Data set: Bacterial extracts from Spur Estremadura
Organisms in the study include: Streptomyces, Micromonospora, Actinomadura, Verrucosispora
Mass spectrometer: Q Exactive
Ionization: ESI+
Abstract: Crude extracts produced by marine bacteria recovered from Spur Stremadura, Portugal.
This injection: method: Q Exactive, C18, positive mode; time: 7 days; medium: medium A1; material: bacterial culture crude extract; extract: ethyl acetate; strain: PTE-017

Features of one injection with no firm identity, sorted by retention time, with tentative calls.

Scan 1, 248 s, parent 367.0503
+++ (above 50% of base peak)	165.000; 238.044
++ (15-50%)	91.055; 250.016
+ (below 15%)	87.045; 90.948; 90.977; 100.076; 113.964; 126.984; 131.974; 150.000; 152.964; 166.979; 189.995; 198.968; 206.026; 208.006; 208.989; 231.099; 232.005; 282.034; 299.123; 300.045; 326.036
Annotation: By mass alone: 100.076 C5H10NO+, 91.055 C7H7+, 87.045 C4H7O2+. Often a marker: 91.055 (benzyl or tropylium); isomers are possible. Tentative formulas, best first: C17H11N4O4S+ (score 0.09, explains 92%). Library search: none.

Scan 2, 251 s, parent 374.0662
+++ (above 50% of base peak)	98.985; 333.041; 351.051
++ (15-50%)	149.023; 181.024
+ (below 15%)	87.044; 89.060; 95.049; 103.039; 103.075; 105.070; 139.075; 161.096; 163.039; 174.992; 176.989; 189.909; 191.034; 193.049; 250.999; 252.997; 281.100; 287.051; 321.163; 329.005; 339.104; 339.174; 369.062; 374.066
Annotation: By mass alone: 103.039 C4H7O3+, 89.060 C4H9O2+. No confident formula. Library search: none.

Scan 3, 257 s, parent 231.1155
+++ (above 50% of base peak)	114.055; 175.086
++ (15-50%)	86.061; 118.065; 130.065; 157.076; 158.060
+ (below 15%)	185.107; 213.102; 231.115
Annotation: By mass alone: 114.055 C5H8NO2+, 86.061 C4H8NO+. No confident formula. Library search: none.

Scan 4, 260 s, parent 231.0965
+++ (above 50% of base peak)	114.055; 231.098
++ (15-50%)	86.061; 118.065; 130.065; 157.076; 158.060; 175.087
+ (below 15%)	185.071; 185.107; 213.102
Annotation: By mass alone: 157.076 C10H9N2+, 130.065 C9H8N+, 118.065 C8H8N+, 114.055 C5H8NO2+, 86.061 C4H8NO+. Often a marker: 130.065 (indole methylene); isomers are possible. No confident formula. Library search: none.

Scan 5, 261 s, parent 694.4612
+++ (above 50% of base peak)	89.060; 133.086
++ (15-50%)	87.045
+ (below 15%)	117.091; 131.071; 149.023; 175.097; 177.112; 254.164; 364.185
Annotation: Ion C31H68NO15+, likely [M+NH4]+ of C31H64O15; structure open.
Peak assignments: 177.112 C8H17O4+; 175.097 C8H15O4+; 149.023 C8H5O3+; 133.086 C6H13O3+; 131.071 C6H11O3+; 89.060 C4H9O2+; 87.045 C4H7O2+

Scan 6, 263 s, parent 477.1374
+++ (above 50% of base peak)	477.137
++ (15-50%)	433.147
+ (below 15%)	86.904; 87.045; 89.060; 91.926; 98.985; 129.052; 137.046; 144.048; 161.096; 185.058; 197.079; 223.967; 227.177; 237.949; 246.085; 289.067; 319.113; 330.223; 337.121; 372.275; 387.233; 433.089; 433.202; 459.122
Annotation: Losses from the precursor: CO2 to 433.147. By mass alone: 89.060 C4H9O2+, 87.045 C4H7O2+. No confident formula. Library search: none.

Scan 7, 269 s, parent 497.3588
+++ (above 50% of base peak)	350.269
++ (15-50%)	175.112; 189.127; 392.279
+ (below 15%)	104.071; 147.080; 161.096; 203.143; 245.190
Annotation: Ion C27H49N2O6+, likely [M+H]+ of C27H48N2O6; structure open.
Chance of each structure for C27H48N2O6 [M+H]+: CCCCCCCCCc1cc(CN(CCO)CCO)c(O)c(CN(CCO)CCOC(C)=O)c1 (in silico), p=19%; other, p=81%
Peak assignments: 392.279 C23H38NO4+; 350.269 C21H36NO3+; 245.190 C17H25O+; 203.143 C14H19O+; 189.127 C13H17O+; 175.112 C12H15O+; 161.096 C11H13O+; 147.080 C10H11O+

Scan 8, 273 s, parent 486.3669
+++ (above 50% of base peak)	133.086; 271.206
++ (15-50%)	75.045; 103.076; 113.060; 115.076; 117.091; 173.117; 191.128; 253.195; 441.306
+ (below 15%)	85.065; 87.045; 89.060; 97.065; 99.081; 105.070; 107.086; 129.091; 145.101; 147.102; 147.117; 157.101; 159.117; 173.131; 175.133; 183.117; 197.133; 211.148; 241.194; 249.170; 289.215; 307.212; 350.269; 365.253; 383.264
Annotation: Tentative composition C23H52NO9+.
Peak assignments: 441.306 C21H45O9+; 383.264 C18H39O8+; 253.195 C19H25+; 249.170 C12H25O5+; 241.194 C18H25+; 211.148 C16H19+; 197.133 C15H17+; 191.128 C9H19O4+; 183.117 C14H15+; 175.133 C9H19O3+; 173.117 C9H17O3+; 159.117 C12H15+; 157.101 C12H13+; 147.117 C11H15+; 147.102 C7H15O3+; 145.101 C11H13+; 133.086 C6H13O3+; 129.091 C7H13O2+; 117.091 C6H13O2+; 115.076 C6H11O2+; 113.060 C6H9O2+; 107.086 C8H11+; 105.070 C8H9+; 103.076 C5H11O2+; 99.081 C6H11O+; 97.065 C6H9O+; 89.060 C4H9O2+; 87.045 C4H7O2+; 85.065 C5H9O+; 75.045 C3H7O2+

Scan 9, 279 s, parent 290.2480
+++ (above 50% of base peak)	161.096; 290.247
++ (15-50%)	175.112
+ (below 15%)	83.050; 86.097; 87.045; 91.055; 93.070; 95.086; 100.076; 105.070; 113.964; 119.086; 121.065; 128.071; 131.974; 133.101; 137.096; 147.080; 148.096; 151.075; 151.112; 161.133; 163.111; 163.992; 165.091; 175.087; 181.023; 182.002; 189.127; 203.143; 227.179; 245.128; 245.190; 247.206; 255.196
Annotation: Tentative composition C19H32NO+.
Peak assignments: 290.247 precursor; 245.190 C17H25O+; 203.143 C14H19O+; 189.127 C13H17O+; 175.112 C12H15O+; 163.111 C11H15O+; 161.096 C11H13O+; 147.080 C10H11O+; 137.096 C9H13O+; 133.101 C10H13+; 119.086 C9H11+; 105.070 C8H9+; 100.076 C5H10NO+; 95.086 C7H11+; 93.070 C7H9+; 91.055 C7H7+; 83.050 C5H7O+

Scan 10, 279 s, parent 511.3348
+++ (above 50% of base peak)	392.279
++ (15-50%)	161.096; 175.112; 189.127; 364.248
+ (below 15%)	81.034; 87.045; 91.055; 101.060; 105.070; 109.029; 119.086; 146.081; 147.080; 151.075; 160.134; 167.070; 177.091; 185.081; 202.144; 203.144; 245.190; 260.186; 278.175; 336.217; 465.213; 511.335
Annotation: Tentative composition C27H47N2O7+.
Peak assignments: 511.335 precursor; 392.279 C23H38NO4+; 364.248 C21H34NO4+; 278.175 C16H24NO3+; 260.186 C13H26NO4+; 245.190 C17H25O+; 202.144 C10H20NO3+; 189.127 C13H17O+; 177.091 C11H13O2+; 175.112 C12H15O+; 167.070 C9H11O3+; 161.096 C11H13O+; 160.134 C8H18NO2+; 147.080 C10H11O+; 101.060 C5H9O2+; 87.045 C4H7O2+; 81.034 C5H5O+

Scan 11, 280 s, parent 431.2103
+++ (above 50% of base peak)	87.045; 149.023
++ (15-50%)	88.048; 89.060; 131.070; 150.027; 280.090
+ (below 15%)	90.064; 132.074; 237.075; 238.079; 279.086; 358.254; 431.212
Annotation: Tentative composition C20H32NO9+. What was isolated is the M+1 isotope of that ion.

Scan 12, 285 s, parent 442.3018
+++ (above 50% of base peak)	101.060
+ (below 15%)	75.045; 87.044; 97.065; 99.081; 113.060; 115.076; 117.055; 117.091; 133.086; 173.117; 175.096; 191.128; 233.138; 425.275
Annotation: Ion C20H44NO9+, likely [M+NH4]+ of C20H40O9; structure open.
Peak assignments: 425.275 C20H41O9+; 175.096 C8H15O4+; 173.117 C9H17O3+; 133.086 C6H13O3+; 117.091 C6H13O2+; 117.055 C5H9O3+; 115.076 C6H11O2+; 113.060 C6H9O2+; 101.060 C5H9O2+; 99.081 C6H11O+; 75.045 C3H7O2+

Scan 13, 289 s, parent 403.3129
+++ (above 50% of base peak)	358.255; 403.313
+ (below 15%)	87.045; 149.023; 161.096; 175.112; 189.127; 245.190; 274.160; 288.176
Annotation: Losses from the precursor: C2H7N to 358.255. By mass alone: 87.045 C4H7O2+. No confident formula. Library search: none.

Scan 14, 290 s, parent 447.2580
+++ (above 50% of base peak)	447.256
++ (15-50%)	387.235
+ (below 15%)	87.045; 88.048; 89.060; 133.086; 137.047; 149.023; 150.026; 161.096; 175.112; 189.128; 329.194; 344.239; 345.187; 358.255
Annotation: By mass alone: 133.086 C6H13O3+, 89.060 C4H9O2+, 87.045 C4H7O2+. No confident formula. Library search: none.

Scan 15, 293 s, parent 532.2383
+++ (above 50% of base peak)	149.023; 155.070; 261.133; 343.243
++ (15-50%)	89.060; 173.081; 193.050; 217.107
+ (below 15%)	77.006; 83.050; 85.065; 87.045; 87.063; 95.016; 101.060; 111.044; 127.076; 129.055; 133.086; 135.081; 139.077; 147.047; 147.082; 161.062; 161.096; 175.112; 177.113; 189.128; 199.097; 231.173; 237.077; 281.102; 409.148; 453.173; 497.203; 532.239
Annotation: Ion C24H38NO12+, likely [M+NH4]+ of C24H34O12; structure open.
Peak assignments: 532.239 precursor; 497.203 C24H33O11+; 453.173 C22H29O10+; 281.102 C14H17O6+; 261.133 C12H21O6+; 237.077 C12H13O5+; 231.173 C16H23O+; 217.107 C10H17O5+; 193.050 C10H9O4+; 177.113 C8H17O4+; 175.112 C12H15O+; 173.081 C8H13O4+; 161.096 C11H13O+; 155.070 C8H11O3+; 149.023 C8H5O3+; 133.086 C6H13O3+; 111.044 C6H7O2+; 89.060 C4H9O2+; 87.045 C4H7O2+

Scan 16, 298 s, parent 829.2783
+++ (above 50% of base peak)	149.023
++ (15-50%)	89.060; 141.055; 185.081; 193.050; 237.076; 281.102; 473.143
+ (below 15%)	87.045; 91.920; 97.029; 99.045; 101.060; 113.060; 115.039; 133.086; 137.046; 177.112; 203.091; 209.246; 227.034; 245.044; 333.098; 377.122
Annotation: By mass alone: 141.055 C7H9O3+, 133.086 C6H13O3+, 115.039 C5H7O3+, 113.060 C6H9O2+, 99.045 C5H7O2+, 97.029 C5H5O2+, 89.060 C4H9O2+, 87.045 C4H7O2+. Often a marker: 89.060 (polyethylene glycol unit); isomers are possible. No confident formula. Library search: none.
